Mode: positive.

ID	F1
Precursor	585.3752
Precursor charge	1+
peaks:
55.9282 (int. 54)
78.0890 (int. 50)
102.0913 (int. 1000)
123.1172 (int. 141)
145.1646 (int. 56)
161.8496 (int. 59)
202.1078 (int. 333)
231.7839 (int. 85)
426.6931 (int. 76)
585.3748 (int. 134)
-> Best ion formula, uncertain: C30H53N2O9+. Estimated probability 0.69. Eluted at 2.3 min.
Possible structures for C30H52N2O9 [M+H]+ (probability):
  CC1(C)CC(OC(=O)CCC(=O)OC2CC(C)(C)N(CCOC(=O)CCC(=O)O)C(C)(C)C2)CC(C)(C)N1CCO (in silico) 0.10
  not listed 0.90
Peaks:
  585.3748 = precursor
  202.1078 = C9H16NO4+
  123.1172 = C9H15+
  102.0913 = C5H12NO+

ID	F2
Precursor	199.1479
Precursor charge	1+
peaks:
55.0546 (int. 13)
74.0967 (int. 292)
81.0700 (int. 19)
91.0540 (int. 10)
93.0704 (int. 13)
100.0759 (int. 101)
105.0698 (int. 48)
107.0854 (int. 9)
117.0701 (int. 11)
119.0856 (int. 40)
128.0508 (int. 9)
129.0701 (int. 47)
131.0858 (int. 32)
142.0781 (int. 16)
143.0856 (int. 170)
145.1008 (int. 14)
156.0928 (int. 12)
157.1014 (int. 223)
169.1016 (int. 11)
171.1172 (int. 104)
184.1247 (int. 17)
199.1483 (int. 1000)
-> Composition C15H19+; not identified further. Estimated probability 1.00. Eluted at 3.8 min.
Peaks:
  199.1483 = precursor
  171.1172 = C13H15+ loss of C2H4
  157.1014 = C12H13+ loss of C3H6
  145.1008 = C11H13+ loss of C4H6
  143.0856 = C11H11+ loss of C4H8
  131.0858 = C10H11+ loss of C5H8
  129.0701 = C10H9+ loss of C5H10
  119.0856 = C9H11+ loss of C6H8
  105.0698 = C8H9+ loss of C7H10
  93.0704 = C7H9+ loss of C8H10
  81.0700 = C6H9+ loss of C9H10
  55.0546 = C4H7+ loss of C11H12

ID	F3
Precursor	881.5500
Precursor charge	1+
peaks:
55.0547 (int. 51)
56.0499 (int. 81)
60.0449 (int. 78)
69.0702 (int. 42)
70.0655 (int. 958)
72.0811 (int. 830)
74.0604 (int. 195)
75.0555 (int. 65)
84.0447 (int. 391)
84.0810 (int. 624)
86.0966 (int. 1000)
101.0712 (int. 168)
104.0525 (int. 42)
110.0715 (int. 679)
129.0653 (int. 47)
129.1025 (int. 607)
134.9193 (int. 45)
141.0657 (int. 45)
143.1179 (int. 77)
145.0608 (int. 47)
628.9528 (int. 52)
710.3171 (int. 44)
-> Best ion formula, uncertain: C42H74N9O11+. What was isolated is the M+1 isotope of that ion. Estimated probability 0.51. Eluted at 4.0 min.

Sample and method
Organism or sample type: Mus musculus
Instrument: Q Exactive
Study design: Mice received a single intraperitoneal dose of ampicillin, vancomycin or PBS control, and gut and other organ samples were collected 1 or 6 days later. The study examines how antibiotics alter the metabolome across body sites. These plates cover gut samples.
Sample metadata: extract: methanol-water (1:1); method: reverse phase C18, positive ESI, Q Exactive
Title: ABX 3D Mouse Plates 1-16
Repository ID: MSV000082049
